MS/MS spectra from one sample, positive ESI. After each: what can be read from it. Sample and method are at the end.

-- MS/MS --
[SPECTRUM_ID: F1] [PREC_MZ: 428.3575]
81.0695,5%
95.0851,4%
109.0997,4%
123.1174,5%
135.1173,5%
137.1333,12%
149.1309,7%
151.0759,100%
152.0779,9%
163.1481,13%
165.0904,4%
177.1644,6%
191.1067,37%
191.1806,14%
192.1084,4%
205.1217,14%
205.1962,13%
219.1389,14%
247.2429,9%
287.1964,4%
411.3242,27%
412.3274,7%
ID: Likely gamma-Tocotrienol, CC(C)=CCCC(C)=CCCC(C)=CCCC1(C)CCc2cc(O)c(C)c(C)c2O1 or a close isomer (C28H42O2, [M+NH4]+). Observed at 13.3 min.
Possible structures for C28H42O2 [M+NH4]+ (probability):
- gamma-Tocotrienol, CC(C)=CCCC(C)=CCCC(C)=CCCC1(C)CCc2cc(O)c(C)c(C)c2O1: 0.18
- beta-Tocotrienol, CC(C)=CCCC(C)=CCCC(C)=CCCC1(C)CCc2c(C)c(O)cc(C)c2O1: 0.18
- CC(C)=CCCC(C)=CCCC(C)=CCCC1(C)CCc2c(cc(C)c(O)c2C)O1: 0.04
- COc1ccc2c(c1C)CCC(C)(CCC=C(C)CCC=C(C)CCC=C(C)C)O2: 0.03
- something else: 0.57
Peaks:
- 81.0695 C6H9+
- 95.0851 C7H11+
- 109.0997 C8H13+
- 123.1174 C9H15+
- 135.1173 C10H15+
- 137.1333 C10H17+
- 149.1309 C11H17+
- 151.0759 C9H11O2+
- 163.1481 C12H19+
- 165.0904 C10H13O2+
- 177.1644 C13H21+
- 191.1067 C12H15O2+
- 191.1806 C14H23+
- 205.1217 C13H17O2+
- 205.1962 C15H25+
- 219.1389 C14H19O2+
- 247.2429 C18H31+
- 411.3242 C28H43O2+ (loss of NH3)

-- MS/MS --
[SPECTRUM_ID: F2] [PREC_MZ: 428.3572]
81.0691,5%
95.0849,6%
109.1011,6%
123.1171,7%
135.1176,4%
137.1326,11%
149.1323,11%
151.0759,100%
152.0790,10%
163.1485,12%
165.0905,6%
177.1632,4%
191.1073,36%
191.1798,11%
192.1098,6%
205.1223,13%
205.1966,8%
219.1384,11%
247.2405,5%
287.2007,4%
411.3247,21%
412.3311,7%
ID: Likely gamma-Tocotrienol, CC(C)=CCCC(C)=CCCC(C)=CCCC1(C)CCc2cc(O)c(C)c(C)c2O1 or a close isomer (C28H42O2, [M+NH4]+). Likely class: Prenol lipids. Observed at 13.4 min.
Possible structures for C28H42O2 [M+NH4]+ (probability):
- gamma-Tocotrienol, CC(C)=CCCC(C)=CCCC(C)=CCCC1(C)CCc2cc(O)c(C)c(C)c2O1: 0.18
- beta-Tocotrienol, CC(C)=CCCC(C)=CCCC(C)=CCCC1(C)CCc2c(C)c(O)cc(C)c2O1: 0.18
- CC(C)=CCCC(C)=CCCC(C)=CCCC1(C)CCc2c(cc(C)c(O)c2C)O1: 0.04
- COc1ccc2c(c1C)CCC(C)(CCC=C(C)CCC=C(C)CCC=C(C)C)O2: 0.03
- something else: 0.57
Peaks:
- 81.0691 C6H9+
- 95.0849 C7H11+
- 109.1011 C8H13+
- 123.1171 C9H15+
- 135.1176 C10H15+
- 137.1326 C10H17+
- 149.1323 C11H17+
- 151.0759 C9H11O2+
- 163.1485 C12H19+
- 165.0905 C10H13O2+
- 191.1073 C12H15O2+
- 191.1798 C14H23+
- 205.1223 C13H17O2+
- 205.1966 C15H25+
- 219.1384 C14H19O2+
- 247.2405 C18H31+
- 411.3247 C28H43O2+ (loss of NH3)

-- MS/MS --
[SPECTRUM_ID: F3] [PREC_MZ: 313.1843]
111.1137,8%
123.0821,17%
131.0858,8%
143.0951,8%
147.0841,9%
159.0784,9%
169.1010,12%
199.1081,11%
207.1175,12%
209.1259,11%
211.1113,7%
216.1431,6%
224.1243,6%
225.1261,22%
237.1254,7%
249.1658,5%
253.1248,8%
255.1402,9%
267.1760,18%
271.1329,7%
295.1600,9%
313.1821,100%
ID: Neutral losses: CH2O2 to 267.1760, CH2O2 + H2O to 249.1658. Fragments with one fitting formula: 123.0821 C8H11O+. Formula: undetermined. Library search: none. Observed at 13.4 min.

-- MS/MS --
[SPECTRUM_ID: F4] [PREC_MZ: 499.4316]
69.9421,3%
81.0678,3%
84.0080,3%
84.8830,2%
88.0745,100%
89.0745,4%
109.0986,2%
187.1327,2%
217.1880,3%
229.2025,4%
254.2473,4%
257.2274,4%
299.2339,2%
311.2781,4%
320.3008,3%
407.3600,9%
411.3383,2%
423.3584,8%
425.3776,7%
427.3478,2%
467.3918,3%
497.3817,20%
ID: Ion formula probably C32H55N2O2+. Another ion of the same compound would help confirm this. Observed at 13.4 min.
Peaks:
- 88.0745 C4H10NO+
- 254.2473 C16H32NO+
- 407.3600 C25H47N2O2+ (loss of C7H8)
- 423.3584 C30H47O+ (loss of C2H8N2O)
- 425.3776 C30H49O+ (loss of C2H6N2O)

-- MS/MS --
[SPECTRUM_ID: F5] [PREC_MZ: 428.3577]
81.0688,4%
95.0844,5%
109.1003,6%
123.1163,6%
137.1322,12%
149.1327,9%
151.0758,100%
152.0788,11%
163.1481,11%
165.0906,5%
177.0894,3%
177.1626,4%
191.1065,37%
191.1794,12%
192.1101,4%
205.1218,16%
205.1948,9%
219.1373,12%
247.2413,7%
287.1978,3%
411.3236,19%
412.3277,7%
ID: Likely gamma-Tocotrienol, CC(C)=CCCC(C)=CCCC(C)=CCCC1(C)CCc2cc(O)c(C)c(C)c2O1 or a close isomer (C28H42O2, [M+NH4]+). Observed at 13.4 min.
Possible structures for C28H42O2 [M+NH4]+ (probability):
- gamma-Tocotrienol, CC(C)=CCCC(C)=CCCC(C)=CCCC1(C)CCc2cc(O)c(C)c(C)c2O1: 0.18
- beta-Tocotrienol, CC(C)=CCCC(C)=CCCC(C)=CCCC1(C)CCc2c(C)c(O)cc(C)c2O1: 0.18
- CC(C)=CCCC(C)=CCCC(C)=CCCC1(C)CCc2c(cc(C)c(O)c2C)O1: 0.04
- COc1ccc2c(c1C)CCC(C)(CCC=C(C)CCC=C(C)CCC=C(C)C)O2: 0.03
- something else: 0.57
Peaks:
- 81.0688 C6H9+
- 95.0844 C7H11+
- 109.1003 C8H13+
- 123.1163 C9H15+
- 137.1322 C10H17+
- 149.1327 C11H17+
- 151.0758 C9H11O2+
- 163.1481 C12H19+
- 165.0906 C10H13O2+
- 191.1065 C12H15O2+
- 191.1794 C14H23+
- 205.1218 C13H17O2+
- 205.1948 C15H25+
- 219.1373 C14H19O2+
- 247.2413 C18H31+
- 411.3236 C28H43O2+ (loss of NH3)

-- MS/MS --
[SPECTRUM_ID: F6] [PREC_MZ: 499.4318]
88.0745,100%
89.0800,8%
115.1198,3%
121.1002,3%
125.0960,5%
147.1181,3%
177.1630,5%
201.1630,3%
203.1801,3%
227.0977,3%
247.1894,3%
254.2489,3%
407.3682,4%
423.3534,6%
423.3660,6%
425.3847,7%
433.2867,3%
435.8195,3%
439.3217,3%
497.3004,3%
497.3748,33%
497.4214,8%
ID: Ion formula probably C32H55N2O2+. Another ion of the same compound would help confirm this. Observed at 13.4 min.
Peaks:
- 88.0745 C4H10NO+
- 125.0960 C8H13O+
- 177.1630 C13H21+
- 407.3682 C30H47+ (loss of C2H8N2O2)
- 423.3660 C30H47O+ (loss of C2H8N2O)
- 425.3847 C29H49N2+ (loss of C3H6O2)

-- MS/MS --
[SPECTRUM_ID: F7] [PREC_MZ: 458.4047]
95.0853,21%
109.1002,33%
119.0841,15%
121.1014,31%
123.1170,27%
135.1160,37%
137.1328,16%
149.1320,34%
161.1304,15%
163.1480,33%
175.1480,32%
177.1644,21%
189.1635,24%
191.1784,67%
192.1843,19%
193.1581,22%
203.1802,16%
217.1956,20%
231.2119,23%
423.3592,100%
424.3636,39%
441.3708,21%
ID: C30H52NO2+; most likely C30H48O2 as [M+NH4]+. No structure assigned. This scan alone may not settle the call. Observed at 13.4 min.
Peaks:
- 95.0853 C7H11+
- 109.1002 C8H13+
- 119.0841 C9H11+
- 121.1014 C9H13+
- 123.1170 C9H15+
- 135.1160 C10H15+
- 137.1328 C10H17+
- 149.1320 C11H17+
- 161.1304 C12H17+
- 163.1480 C12H19+
- 175.1480 C13H19+
- 177.1644 C13H21+
- 189.1635 C14H21+
- 191.1784 C14H23+
- 193.1581 C13H21O+
- 203.1802 C15H23+
- 217.1956 C16H25+
- 231.2119 C17H27+
- 423.3592 C30H47O+ (loss of H2O + NH3)
- 441.3708 C30H49O2+ (loss of NH3)

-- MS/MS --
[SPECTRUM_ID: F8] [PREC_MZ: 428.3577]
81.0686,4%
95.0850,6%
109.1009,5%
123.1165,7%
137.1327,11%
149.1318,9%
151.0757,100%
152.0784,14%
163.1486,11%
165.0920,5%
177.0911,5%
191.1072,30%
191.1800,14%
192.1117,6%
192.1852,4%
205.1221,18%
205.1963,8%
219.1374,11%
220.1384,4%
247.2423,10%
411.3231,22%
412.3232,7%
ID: Likely gamma-Tocotrienol, CC(C)=CCCC(C)=CCCC(C)=CCCC1(C)CCc2cc(O)c(C)c(C)c2O1 or a close isomer (C28H42O2, [M+NH4]+). Observed at 13.4 min.
Possible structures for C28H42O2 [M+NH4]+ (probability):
- gamma-Tocotrienol, CC(C)=CCCC(C)=CCCC(C)=CCCC1(C)CCc2cc(O)c(C)c(C)c2O1: 0.18
- beta-Tocotrienol, CC(C)=CCCC(C)=CCCC(C)=CCCC1(C)CCc2c(C)c(O)cc(C)c2O1: 0.18
- CC(C)=CCCC(C)=CCCC(C)=CCCC1(C)CCc2c(cc(C)c(O)c2C)O1: 0.04
- COc1ccc2c(c1C)CCC(C)(CCC=C(C)CCC=C(C)CCC=C(C)C)O2: 0.03
- something else: 0.57
Peaks:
- 81.0686 C6H9+
- 95.0850 C7H11+
- 109.1009 C8H13+
- 123.1165 C9H15+
- 137.1327 C10H17+
- 149.1318 C11H17+
- 151.0757 C9H11O2+
- 163.1486 C12H19+
- 165.0920 C10H13O2+
- 177.0911 C11H13O2+
- 191.1072 C12H15O2+
- 191.1800 C14H23+
- 205.1221 C13H17O2+
- 205.1963 C15H25+
- 219.1374 C14H19O2+
- 247.2423 C18H31+
- 411.3231 C28H43O2+ (loss of NH3)
- 412.3232 C27H42NO2+ (loss of CH4)

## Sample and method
Species: Euphorbia abdelkuri
Instrument: Maxis II q-TOF
Preparation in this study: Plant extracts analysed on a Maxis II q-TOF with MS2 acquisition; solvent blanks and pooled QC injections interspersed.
Study: Various plant parts
Keywords: Euphorbia, LC-MS
Accession: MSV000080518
